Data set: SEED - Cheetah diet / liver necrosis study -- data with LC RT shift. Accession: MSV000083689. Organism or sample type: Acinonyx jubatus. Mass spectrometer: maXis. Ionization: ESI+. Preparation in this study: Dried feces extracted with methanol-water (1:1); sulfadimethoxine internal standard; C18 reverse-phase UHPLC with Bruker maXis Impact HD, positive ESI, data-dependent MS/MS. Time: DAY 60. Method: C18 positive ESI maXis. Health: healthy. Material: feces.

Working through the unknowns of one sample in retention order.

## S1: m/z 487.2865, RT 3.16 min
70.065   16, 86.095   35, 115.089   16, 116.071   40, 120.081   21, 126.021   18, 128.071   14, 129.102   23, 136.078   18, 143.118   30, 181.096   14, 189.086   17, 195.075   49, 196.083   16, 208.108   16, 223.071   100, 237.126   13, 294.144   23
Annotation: C21H39N6O7+; most likely C21H38N6O7 as [M+H]+. No structure assigned. A better scan would help confirm this. (p = 0.76)

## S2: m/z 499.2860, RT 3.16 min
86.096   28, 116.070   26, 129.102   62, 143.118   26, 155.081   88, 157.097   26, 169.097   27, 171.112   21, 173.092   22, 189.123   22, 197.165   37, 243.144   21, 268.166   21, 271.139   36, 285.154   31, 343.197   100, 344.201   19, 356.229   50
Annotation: C22H39N6O7+; most likely C22H38N6O7 as [M+H]+. No structure assigned. A better scan would help confirm this. (p = 0.74)

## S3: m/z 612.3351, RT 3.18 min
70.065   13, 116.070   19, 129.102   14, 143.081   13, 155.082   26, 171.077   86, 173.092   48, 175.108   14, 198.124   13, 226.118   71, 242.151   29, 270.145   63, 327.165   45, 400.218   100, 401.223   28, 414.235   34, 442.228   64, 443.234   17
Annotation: Ion formula probably C27H46N7O9+. Another ion of the same compound would help confirm this. (p = 0.53)

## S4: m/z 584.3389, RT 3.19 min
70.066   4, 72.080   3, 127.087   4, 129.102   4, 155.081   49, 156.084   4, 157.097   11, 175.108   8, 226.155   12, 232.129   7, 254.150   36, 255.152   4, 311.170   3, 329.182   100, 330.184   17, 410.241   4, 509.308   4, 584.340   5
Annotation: C26H46N7O8+; most likely C26H45N7O8 as [M+H]+. No structure assigned. (p = 0.89).
Chance of each structure for C26H45N7O8 [M+H]+: CC(C)C(NC(=O)CNC(=O)C1CCCN1C(=O)C(NC(=O)C(NC(=O)CN)C(C)C)C(C)C)C(=O)NCC(=O)O (in silico) (15%) | something else (85%)

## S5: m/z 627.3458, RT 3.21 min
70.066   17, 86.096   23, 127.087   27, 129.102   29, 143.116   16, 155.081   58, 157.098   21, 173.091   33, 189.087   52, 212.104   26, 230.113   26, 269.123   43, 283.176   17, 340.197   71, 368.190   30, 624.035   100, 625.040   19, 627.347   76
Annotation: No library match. No formula scored well. Fragments with one fitting formula: 155.081 C7H11N2O2+, 86.096 C5H12N+, 70.066 C4H8N+. Often a marker: 86.096 (leucine or isoleucine immonium), 70.066 (proline immonium); isomers are possible.

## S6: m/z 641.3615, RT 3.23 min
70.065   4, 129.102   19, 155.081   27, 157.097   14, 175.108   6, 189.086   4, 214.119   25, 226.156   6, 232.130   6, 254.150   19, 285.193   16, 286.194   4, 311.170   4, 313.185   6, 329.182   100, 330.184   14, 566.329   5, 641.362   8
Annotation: [M+H]+ of C28H48N8O9; a weak lead is CC(C)C(NC(=O)CN)C(=O)NCC(=O)NC(C(=O)N1CCCC1C(=O)NCC(=O)NC(C(=O)NCC(=O)O)C(C)C)C(C)C or something close to it. Class: Polypeptides. (p = 0.60).
Chance of each structure for C28H48N8O9 [M+H]+: CC(C)C(NC(=O)CN)C(=O)NCC(=O)NC(C(=O)N1CCCC1C(=O)NCC(=O)NC(C(=O)NCC(=O)O)C(C)C)C(C)C (60%) | something else (40%)

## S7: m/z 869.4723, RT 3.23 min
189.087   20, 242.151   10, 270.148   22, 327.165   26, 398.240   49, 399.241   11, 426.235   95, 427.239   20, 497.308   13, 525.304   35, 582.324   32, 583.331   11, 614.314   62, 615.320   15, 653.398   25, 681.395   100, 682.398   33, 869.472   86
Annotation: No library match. No formula scored well.

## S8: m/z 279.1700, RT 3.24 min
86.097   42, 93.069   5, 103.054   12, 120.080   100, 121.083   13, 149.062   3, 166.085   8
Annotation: [M+H]+ of C15H22N2O3; a weak lead is 2-[[(2S)-2-amino-3-phenylpropanoyl]amino]hexanoic acid, CCCCC(NC(=O)C(N)Cc1ccccc1)C(=O)O or something close to it. A better scan would help confirm this. (p = 0.52)

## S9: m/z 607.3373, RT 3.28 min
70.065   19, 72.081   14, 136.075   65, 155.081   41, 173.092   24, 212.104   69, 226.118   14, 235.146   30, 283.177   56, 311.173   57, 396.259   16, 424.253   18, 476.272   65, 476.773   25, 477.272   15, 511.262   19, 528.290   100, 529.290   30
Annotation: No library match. No formula scored well. Precursor loses C6H6 to 529.290. Fragments with one fitting formula: 173.092 C7H13N2O3+, 155.081 C7H11N2O2+, 136.075 C8H10NO+. Often a marker: 136.075 (tyrosine immonium); isomers are possible.

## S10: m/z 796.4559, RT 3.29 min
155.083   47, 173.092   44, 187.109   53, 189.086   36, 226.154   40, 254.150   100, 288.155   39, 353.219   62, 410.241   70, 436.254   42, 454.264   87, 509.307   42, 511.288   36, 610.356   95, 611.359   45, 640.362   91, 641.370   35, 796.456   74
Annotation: Ion formula probably C36H62N9O11+. (p = 0.65)

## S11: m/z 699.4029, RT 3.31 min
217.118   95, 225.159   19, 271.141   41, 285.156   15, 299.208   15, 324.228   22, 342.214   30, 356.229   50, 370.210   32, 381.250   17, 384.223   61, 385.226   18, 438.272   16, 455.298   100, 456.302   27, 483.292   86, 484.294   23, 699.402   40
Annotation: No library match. No formula scored well.

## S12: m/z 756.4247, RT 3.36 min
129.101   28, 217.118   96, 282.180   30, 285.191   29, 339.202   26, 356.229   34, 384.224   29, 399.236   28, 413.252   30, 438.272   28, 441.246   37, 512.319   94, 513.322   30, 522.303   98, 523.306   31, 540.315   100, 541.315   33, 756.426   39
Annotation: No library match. No formula scored well.

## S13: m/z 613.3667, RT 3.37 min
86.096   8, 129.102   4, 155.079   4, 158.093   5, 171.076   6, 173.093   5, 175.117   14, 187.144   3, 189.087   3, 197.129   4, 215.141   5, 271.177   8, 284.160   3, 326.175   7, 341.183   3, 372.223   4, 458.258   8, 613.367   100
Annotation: C27H49N8O8+; most likely C27H48N8O8 as [M+H]+. No structure assigned. (p = 0.85)

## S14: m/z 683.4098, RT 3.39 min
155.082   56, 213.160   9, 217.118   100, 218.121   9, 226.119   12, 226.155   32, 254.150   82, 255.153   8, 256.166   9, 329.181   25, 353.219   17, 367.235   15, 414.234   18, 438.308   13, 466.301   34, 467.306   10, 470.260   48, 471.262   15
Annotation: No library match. No formula scored well. Fragments with one fitting formula: 155.082 C7H11N2O2+.

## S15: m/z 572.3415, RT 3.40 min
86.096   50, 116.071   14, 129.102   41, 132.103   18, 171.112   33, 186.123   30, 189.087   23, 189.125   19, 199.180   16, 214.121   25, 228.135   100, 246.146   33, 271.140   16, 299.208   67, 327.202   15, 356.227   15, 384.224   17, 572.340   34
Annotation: Ion formula probably C25H46N7O8+. A better scan would help confirm this. (p = 0.52)

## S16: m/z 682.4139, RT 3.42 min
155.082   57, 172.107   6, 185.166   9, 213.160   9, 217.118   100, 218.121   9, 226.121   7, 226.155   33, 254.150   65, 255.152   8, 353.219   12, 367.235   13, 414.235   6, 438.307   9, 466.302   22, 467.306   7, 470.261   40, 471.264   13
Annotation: Fragments: 470.261 C21H36N5O7+, 353.219 C17H29N4O4+, 254.150 C12H20N3O3+, 226.155 C11H20N3O2+, 217.118 C9H17N2O4+, 155.082 C7H11N2O2+. Ion formula probably C32H56N7O9+. (p = 0.58)

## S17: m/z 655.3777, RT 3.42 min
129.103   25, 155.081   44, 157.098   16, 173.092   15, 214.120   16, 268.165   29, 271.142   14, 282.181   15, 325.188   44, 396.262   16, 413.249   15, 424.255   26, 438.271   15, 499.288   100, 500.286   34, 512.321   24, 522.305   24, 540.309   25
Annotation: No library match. No formula scored well. Fragments with one fitting formula: 173.092 C7H13N2O3+, 155.081 C7H11N2O2+, 129.103 C6H13N2O+.

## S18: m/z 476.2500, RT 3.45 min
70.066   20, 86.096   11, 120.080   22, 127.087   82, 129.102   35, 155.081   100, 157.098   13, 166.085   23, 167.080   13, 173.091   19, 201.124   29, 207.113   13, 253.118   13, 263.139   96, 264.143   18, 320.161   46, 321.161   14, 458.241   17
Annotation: C23H34N5O6+; most likely C23H33N5O6 as [M+H]+. No structure assigned. A better scan would help confirm this. (p = 0.79)

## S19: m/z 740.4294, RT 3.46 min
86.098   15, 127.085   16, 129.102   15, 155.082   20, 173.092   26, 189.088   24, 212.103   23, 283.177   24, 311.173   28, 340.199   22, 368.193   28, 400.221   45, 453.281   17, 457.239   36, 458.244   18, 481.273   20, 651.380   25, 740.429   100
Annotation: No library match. No formula scored well. Fragments with one fitting formula: 173.092 C7H13N2O3+, 129.102 C6H13N2O+.

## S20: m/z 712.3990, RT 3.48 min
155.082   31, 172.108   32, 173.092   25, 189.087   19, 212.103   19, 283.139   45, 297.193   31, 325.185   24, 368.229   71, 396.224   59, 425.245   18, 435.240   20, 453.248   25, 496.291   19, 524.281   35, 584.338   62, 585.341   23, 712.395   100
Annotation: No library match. No formula scored well. Fragments with one fitting formula: 173.092 C7H13N2O3+, 172.108 C7H14N3O2+, 155.082 C7H11N2O2+.

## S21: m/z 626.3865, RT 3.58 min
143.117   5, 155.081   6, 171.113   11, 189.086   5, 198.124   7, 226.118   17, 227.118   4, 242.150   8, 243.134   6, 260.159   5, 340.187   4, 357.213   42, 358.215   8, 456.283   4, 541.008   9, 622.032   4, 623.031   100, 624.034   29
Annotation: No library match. No formula scored well. Fragments with one fitting formula: 171.113 C8H15N2O2+, 155.081 C7H11N2O2+.

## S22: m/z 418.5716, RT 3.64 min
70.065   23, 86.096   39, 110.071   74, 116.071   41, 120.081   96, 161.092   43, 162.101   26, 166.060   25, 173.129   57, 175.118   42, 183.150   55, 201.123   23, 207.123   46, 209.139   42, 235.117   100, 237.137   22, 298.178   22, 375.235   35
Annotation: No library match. No formula scored well. Fragments with one fitting formula: 161.092 C6H13N2O3+, 120.081 C8H10N+, 110.071 C5H8N3+. Often a marker: 120.081 (phenylalanine immonium), 110.071 (histidine immonium); isomers are possible.

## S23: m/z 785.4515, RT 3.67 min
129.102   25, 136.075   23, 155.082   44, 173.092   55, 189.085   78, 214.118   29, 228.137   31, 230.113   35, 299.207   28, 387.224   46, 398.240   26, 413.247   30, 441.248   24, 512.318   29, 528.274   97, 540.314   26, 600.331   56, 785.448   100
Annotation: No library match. No formula scored well. Fragments with one fitting formula: 173.092 C7H13N2O3+, 155.082 C7H11N2O2+, 129.102 C6H13N2O+.

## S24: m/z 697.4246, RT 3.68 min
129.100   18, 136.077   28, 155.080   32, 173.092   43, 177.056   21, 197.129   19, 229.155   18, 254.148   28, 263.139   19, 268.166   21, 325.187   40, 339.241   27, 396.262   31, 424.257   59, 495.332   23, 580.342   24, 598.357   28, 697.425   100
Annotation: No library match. No formula scored well. Fragments with one fitting formula: 173.092 C7H13N2O3+.

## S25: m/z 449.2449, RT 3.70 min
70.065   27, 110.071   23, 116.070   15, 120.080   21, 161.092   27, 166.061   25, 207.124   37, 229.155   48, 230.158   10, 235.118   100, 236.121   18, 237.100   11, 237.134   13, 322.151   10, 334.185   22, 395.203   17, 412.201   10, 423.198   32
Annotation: Reads as magnesium adduct ion (MgC17H37N4O8+). (p = 0.81)
